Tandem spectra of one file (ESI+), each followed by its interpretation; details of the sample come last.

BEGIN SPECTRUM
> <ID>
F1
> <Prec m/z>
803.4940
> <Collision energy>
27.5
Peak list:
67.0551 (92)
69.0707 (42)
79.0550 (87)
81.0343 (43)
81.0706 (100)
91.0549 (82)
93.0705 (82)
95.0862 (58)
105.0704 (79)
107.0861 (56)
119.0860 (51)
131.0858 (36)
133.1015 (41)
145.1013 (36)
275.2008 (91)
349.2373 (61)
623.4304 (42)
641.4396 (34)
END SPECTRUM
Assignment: Precursor loses C6H12O6 to 623.4304. Fragments with one fitting formula: 145.1013 C11H13+, 133.1015 C10H13+, 131.0858 C10H11+, 119.0860 C9H11+, 107.0861 C8H11+, 105.0704 C8H9+, 95.0862 C7H11+, 93.0705 C7H9+, 91.0549 C7H7+. No formula scored well. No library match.

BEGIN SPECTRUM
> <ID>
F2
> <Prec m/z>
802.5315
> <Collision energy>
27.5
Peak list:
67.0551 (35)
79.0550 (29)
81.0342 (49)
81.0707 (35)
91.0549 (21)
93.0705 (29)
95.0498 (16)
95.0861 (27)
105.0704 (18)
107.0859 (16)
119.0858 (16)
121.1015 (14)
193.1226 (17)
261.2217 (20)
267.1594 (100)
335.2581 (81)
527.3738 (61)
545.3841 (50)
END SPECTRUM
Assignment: Fragments with one fitting formula: 121.1015 C9H13+, 119.0858 C9H11+, 107.0859 C8H11+, 105.0704 C8H9+, 95.0861 C7H11+, 95.0498 C6H7O+, 93.0705 C7H9+, 91.0549 C7H7+. No formula scored well. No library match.

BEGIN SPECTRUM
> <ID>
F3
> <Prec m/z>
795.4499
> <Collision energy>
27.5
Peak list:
61.0293 (4) = C2H5O2+
67.0551 (4) = C5H7+
73.0293 (4) = C3H5O2+
79.0550 (5) = C6H7+
81.0343 (3) = C5H5O+
81.0707 (4) = C6H9+
85.0291 (5) = C4H5O2+
91.0549 (4) = C7H7+
93.0705 (5) = C7H9+
97.0291 (4) = C5H5O2+
105.0704 (3) = C8H9+
119.0860 (3) = C9H11+
133.1017 (3) = C10H13+
243.0843 (4) = C9H16NaO6+
283.1520 (5) = C13H24NaO5+
501.2311 (12) = C22H38NaO11+
535.2881 (8) = C27H44NaO9+
795.4509 (100) = precursor
END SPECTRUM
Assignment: Tentative composition C40H68NaO14+. Confidence 0.59.

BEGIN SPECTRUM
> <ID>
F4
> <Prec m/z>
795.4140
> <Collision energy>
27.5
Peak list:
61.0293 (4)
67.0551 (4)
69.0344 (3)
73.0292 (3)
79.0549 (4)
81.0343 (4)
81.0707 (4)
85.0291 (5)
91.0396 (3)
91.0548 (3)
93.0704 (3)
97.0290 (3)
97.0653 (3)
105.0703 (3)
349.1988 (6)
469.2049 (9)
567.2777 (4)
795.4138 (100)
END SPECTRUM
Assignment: Fragments with one fitting formula: 105.0703 C8H9+, 97.0653 C6H9O+, 97.0290 C5H5O2+, 93.0704 C7H9+, 91.0548 C7H7+, 91.0396 C3H7O3+, 79.0549 C6H7+. No formula scored well. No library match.

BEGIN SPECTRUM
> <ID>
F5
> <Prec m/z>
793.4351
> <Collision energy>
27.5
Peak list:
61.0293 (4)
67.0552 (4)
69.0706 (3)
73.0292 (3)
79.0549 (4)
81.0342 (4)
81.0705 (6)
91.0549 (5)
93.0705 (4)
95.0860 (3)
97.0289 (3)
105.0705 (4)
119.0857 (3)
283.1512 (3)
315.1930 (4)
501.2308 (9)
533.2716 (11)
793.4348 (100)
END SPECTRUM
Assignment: Fragments with one fitting formula: 119.0857 C9H11+, 105.0705 C8H9+, 97.0289 C5H5O2+, 95.0860 C7H11+, 93.0705 C7H9+, 91.0549 C7H7+, 81.0705 C6H9+. No formula scored well. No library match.

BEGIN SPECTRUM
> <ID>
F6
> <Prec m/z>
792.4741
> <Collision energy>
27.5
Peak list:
55.0551 (35) = C4H7+
67.0551 (71) = C5H7+
69.0707 (35) = C5H9+
79.0549 (64) = C6H7+
81.0342 (99) = C5H5O+
81.0706 (78) = C6H9+
83.0862 (35) = C6H11+
91.0549 (65) = C7H7+
93.0705 (58) = C7H9+
95.0497 (38) = C6H7O+
95.0861 (31) = C7H11+
105.0703 (51) = C8H9+
107.0860 (41) = C8H11+
119.0858 (36) = C9H11+
267.1593 (94) = C15H23O4+
461.2899 (100)
541.3527 (61)
559.3632 (44)
END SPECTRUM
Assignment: Likely formula C39H66O15 ([M+NH4]+, ion C39H70NO15+). Confidence 0.93.

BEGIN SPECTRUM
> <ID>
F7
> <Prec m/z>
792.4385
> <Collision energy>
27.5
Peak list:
67.0552 (5) = C5H7+
70.0660 (79) = C4H8N+
79.0550 (5) = C6H7+
81.0343 (14) = C5H5O+
81.0707 (5) = C6H9+
93.0704 (6) = C7H9+
121.1014 (5) = C9H13+
142.0869 (5) = C7H12NO2+
236.1647 (5) = C14H22NO2+
254.1752 (9) = C14H24NO3+
267.1596 (5) = C15H23O4+
296.1859 (9) = C16H26NO4+
314.1966 (11) = C16H28NO5+
370.2219 (6)
388.2333 (12) = C19H34NO7+
520.3273 (5) = C29H46NO7+
580.3491 (100) = C31H50NO9+
742.4013 (70) = C37H60NO14+ (CH6O2 lost)
END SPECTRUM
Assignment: Likely formula C38H65NO16 ([M+H]+, ion C38H66NO16+). Confidence 0.78.

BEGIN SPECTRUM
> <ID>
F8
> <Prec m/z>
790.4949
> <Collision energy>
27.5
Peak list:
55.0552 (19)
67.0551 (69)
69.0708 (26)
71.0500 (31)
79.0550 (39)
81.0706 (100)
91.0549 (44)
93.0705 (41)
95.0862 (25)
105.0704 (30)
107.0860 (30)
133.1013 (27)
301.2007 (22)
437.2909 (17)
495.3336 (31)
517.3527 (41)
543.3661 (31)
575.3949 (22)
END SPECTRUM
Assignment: Fragments with one fitting formula: 133.1013 C10H13+, 107.0860 C8H11+, 105.0704 C8H9+, 95.0862 C7H11+, 93.0705 C7H9+, 91.0549 C7H7+. No formula scored well. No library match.

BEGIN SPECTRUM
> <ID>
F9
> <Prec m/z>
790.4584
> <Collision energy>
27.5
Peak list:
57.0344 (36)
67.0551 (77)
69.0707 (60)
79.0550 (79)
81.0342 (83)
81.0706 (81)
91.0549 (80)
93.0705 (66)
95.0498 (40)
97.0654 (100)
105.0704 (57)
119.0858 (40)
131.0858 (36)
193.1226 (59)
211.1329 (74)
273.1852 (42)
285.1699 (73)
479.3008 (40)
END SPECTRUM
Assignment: Fragments with one fitting formula: 131.0858 C10H11+, 119.0858 C9H11+, 105.0704 C8H9+, 97.0654 C6H9O+, 95.0498 C6H7O+, 93.0705 C7H9+, 91.0549 C7H7+. No formula scored well. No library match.

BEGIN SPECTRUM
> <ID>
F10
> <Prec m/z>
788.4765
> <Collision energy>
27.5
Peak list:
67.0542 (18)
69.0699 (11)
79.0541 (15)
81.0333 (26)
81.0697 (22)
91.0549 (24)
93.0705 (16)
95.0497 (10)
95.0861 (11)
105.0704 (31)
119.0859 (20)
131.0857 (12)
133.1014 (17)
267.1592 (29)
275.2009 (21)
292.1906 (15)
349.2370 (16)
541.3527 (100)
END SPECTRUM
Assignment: Fragments with one fitting formula: 133.1014 C10H13+, 131.0857 C10H11+, 119.0859 C9H11+, 105.0704 C8H9+, 95.0861 C7H11+, 95.0497 C6H7O+, 93.0705 C7H9+, 91.0549 C7H7+, 81.0697 C6H9+, 81.0333 C5H5O+, 79.0541 C6H7+, 69.0699 C5H9+, 67.0542 C5H7+. No formula scored well. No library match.

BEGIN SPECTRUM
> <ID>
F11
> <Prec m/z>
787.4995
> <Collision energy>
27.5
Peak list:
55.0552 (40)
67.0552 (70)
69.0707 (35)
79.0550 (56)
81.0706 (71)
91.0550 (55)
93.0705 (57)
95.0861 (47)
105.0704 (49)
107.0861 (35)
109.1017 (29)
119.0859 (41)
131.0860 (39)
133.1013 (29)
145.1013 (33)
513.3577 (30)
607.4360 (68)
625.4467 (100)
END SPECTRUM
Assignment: Precursor loses C6H10O5 to 625.4467, C6H12O6 to 607.4360. Fragments with one fitting formula: 145.1013 C11H13+, 133.1013 C10H13+, 131.0860 C10H11+, 119.0859 C9H11+, 109.1017 C8H13+, 107.0861 C8H11+, 105.0704 C8H9+, 95.0861 C7H11+, 93.0705 C7H9+. No formula scored well. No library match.

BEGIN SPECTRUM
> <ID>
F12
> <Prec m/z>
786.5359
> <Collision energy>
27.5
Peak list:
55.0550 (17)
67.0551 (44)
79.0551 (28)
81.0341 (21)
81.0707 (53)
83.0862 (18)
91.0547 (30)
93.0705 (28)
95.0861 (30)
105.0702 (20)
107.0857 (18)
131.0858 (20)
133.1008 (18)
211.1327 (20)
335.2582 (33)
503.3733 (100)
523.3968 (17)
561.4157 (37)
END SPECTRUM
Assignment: Fragments with one fitting formula: 131.0858 C10H11+, 107.0857 C8H11+, 105.0702 C8H9+, 95.0861 C7H11+, 93.0705 C7H9+, 91.0547 C7H7+, 83.0862 C6H11+, 81.0341 C5H5O+. No formula scored well. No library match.

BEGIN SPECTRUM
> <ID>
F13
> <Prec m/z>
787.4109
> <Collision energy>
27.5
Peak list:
67.0551 (60) = C5H7+
69.0706 (19) = C5H9+
79.0550 (38) = C6H7+
81.0342 (56) = C5H5O+
81.0706 (79) = C6H9+
83.0499 (20) = C5H7O+
91.0548 (32) = C7H7+
93.0704 (60) = C7H9+
95.0861 (28) = C7H11+
105.0704 (20) = C8H9+
107.0861 (29) = C8H11+
131.0858 (20) = C10H11+
149.1327 (21) = C11H17+
173.0445 (26) = C7H9O5+
269.1749 (42) = C15H25O4+
445.2959 (32) = C27H41O5+
463.3055 (90) = C27H43O6+
607.3475 (100) = C33H51O10+ (C6H12O6 lost)
END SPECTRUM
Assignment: Likely formula C39H62O16 ([M+H]+, ion C39H63O16+). Confidence 0.80.

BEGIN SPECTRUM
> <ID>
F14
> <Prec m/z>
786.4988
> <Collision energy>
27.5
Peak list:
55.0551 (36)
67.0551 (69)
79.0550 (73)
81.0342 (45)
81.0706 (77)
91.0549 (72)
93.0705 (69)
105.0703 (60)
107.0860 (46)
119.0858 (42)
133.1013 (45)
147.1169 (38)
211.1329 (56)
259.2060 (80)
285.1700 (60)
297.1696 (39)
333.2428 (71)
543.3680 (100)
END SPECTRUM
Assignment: Fragments with one fitting formula: 147.1169 C11H15+, 133.1013 C10H13+, 119.0858 C9H11+, 107.0860 C8H11+, 105.0703 C8H9+, 93.0705 C7H9+, 91.0549 C7H7+. No formula scored well. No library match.

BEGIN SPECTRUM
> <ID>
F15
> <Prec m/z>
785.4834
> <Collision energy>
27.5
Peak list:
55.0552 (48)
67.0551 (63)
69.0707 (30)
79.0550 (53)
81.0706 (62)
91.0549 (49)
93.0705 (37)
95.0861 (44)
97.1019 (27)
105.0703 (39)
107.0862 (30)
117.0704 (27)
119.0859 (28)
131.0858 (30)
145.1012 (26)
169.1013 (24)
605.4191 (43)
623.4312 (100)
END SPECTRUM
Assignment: Precursor loses C6H10O5 to 623.4312. Fragments with one fitting formula: 169.1013 C13H13+, 145.1012 C11H13+, 131.0858 C10H11+, 119.0859 C9H11+, 117.0704 C9H9+, 107.0862 C8H11+, 105.0703 C8H9+, 95.0861 C7H11+, 93.0705 C7H9+, 91.0549 C7H7+. No formula scored well. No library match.

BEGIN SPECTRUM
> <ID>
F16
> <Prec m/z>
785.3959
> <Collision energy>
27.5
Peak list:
67.0551 (52) = C5H7+
69.0343 (32) = C4H5O+
79.0550 (38) = C6H7+
81.0342 (100) = C5H5O+
81.0706 (65) = C6H9+
83.0499 (24) = C5H7O+
85.0291 (27) = C4H5O2+
91.0549 (38) = C7H7+
93.0704 (40) = C7H9+
95.0497 (26) = C6H7O+
97.0290 (33) = C5H5O2+
105.0703 (25) = C8H9+
107.0860 (25) = C8H11+
193.1225 (27) = C12H17O2+
211.1329 (36) = C12H19O3+
269.1752 (27) = C15H25O4+
461.2899 (58) = C27H41O6+
623.3425 (42) = C33H51O11+ (C6H10O5 lost)
END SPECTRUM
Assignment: Tentative composition C39H61O16+. Confidence 0.63.

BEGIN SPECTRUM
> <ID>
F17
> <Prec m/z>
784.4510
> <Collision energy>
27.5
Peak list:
57.0708 (27) = C4H9+
67.0551 (21) = C5H7+
71.0864 (17) = C5H11+
79.0550 (17) = C6H7+
81.0342 (42) = C5H5O+
81.0706 (29) = C6H9+
83.0863 (24) = C6H11+
91.0549 (24) = C7H7+
95.0498 (16) = C6H7O+
95.0861 (21) = C7H11+
105.0704 (16) = C8H9+
193.1227 (35) = C12H17O2+
211.1331 (60) = C12H19O3+
267.1594 (29) = C15H23O4+
285.1698 (54) = C15H25O5+
313.2739 (68) = C19H37O3+
505.3888 (23) = C31H53O5+
523.3999 (100) = C31H55O6+
END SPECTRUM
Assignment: A weak lead: SQDG 28:2;O2, C37H66O14S, [M+NH4]+. Confidence 0.72.

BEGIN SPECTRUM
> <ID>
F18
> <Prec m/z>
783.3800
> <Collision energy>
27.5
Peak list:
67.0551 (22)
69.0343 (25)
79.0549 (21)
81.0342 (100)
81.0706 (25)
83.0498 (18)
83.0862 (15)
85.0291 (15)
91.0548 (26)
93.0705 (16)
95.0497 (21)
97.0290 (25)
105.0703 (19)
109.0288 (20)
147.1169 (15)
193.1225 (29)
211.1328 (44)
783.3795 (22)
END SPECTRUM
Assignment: Fragments with one fitting formula: 147.1169 C11H15+, 109.0288 C6H5O2+, 105.0703 C8H9+, 97.0290 C5H5O2+, 95.0497 C6H7O+, 93.0705 C7H9+, 91.0548 C7H7+, 85.0291 C4H5O2+. No formula scored well. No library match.

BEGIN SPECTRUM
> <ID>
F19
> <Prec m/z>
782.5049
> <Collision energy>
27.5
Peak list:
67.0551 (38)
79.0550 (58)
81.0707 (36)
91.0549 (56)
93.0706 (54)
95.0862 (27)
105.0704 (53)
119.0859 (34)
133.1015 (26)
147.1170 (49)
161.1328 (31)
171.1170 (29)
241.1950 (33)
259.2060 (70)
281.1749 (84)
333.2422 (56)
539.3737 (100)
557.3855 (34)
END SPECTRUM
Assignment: Fragments with one fitting formula: 171.1170 C13H15+, 161.1328 C12H17+, 147.1170 C11H15+, 133.1015 C10H13+, 119.0859 C9H11+, 105.0704 C8H9+, 95.0862 C7H11+, 93.0706 C7H9+, 91.0549 C7H7+. No formula scored well. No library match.

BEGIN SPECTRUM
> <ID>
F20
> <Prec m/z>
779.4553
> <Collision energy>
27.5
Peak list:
61.0294 (4) = C2H5O2+
67.0551 (4) = C5H7+
69.0343 (3) = C4H5O+
73.0292 (4) = C3H5O2+
79.0550 (3) = C6H7+
81.0343 (2) = C5H5O+
81.0707 (4) = C6H9+
85.0291 (4) = C4H5O2+
91.0396 (3) = C3H7O3+
91.0548 (2) = C7H7+
93.0706 (3) = C7H9+
95.0861 (3) = C7H11+
97.0290 (4) = C5H5O2+
121.1018 (2) = C9H13+
283.1519 (5) = C13H24NaO5+
501.2317 (7) = C22H38NaO11+
519.2930 (8) = C27H44NaO8+
779.4556 (100) = precursor
END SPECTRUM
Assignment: Likely formula C40H68O13 ([M+Na]+, ion C40H68NaO13+). Confidence 0.81.

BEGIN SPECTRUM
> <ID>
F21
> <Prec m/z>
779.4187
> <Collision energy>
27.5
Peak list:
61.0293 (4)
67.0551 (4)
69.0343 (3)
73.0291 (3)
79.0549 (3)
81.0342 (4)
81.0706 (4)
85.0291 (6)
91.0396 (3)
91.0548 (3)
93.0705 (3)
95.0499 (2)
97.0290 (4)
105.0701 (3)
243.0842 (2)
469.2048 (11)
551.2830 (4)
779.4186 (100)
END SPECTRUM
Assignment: Fragments with one fitting formula: 105.0701 C8H9+, 97.0290 C5H5O2+, 93.0705 C7H9+, 91.0548 C7H7+, 91.0396 C3H7O3+, 79.0549 C6H7+. No formula scored well. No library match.

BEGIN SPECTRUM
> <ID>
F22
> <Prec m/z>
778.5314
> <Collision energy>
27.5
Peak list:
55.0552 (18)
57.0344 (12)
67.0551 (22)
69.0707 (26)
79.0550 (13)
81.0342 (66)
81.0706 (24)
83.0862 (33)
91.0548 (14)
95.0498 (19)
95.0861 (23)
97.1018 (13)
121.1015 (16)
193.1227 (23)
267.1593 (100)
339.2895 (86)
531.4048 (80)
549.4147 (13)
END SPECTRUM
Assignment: Fragments with one fitting formula: 121.1015 C9H13+, 97.1018 C7H13+, 95.0861 C7H11+, 95.0498 C6H7O+, 91.0548 C7H7+. No formula scored well. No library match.

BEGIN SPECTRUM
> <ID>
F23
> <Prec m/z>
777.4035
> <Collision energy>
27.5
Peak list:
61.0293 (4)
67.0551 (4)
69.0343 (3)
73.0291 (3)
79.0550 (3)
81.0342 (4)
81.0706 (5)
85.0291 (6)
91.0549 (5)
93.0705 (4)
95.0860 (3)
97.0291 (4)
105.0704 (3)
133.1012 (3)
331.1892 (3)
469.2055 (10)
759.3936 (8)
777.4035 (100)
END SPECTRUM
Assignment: Precursor loses H2O to 759.3936. Fragments with one fitting formula: 133.1012 C10H13+, 105.0704 C8H9+, 97.0291 C5H5O2+, 95.0860 C7H11+, 93.0705 C7H9+, 91.0549 C7H7+, 85.0291 C4H5O2+. No formula scored well. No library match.

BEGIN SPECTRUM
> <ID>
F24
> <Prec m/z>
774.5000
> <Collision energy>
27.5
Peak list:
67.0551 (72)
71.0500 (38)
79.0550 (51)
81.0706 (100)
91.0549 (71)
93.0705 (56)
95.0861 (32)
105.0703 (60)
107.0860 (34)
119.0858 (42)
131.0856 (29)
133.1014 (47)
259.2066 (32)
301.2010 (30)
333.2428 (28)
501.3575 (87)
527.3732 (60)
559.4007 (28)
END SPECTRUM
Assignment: Fragments with one fitting formula: 133.1014 C10H13+, 131.0856 C10H11+, 119.0858 C9H11+, 107.0860 C8H11+, 105.0703 C8H9+, 95.0861 C7H11+, 93.0705 C7H9+, 91.0549 C7H7+. No formula scored well. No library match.

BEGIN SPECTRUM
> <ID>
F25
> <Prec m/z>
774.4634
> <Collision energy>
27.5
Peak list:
67.0551 (46) = C5H7+
69.0707 (39) = C5H9+
79.0550 (50) = C6H7+
81.0342 (48) = C5H5O+
81.0706 (51) = C6H9+
91.0548 (51) = C7H7+
93.0704 (37) = C7H9+
105.0704 (48) = C8H9+
107.0860 (39) = C8H11+
119.0859 (36) = C9H11+
193.1226 (31) = C12H17O2+
211.1329 (41) = C12H19O3+
227.1279 (29) = C12H19O4+
275.2009 (46) = C18H27O2+
285.1697 (47) = C15H25O5+
349.2374 (60) = C21H33O4+
541.3528 (40)
559.3632 (100)
END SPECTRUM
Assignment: Likely formula C39H64O14 ([M+NH4]+, ion C39H68NO14+). Confidence 0.94.

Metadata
Study organism: Biancaea decapetala
Mass spectrometer: Q Exactive
Data set: Reference metabolome of Biancaea decapetala, several tissues, redundant spectra removed
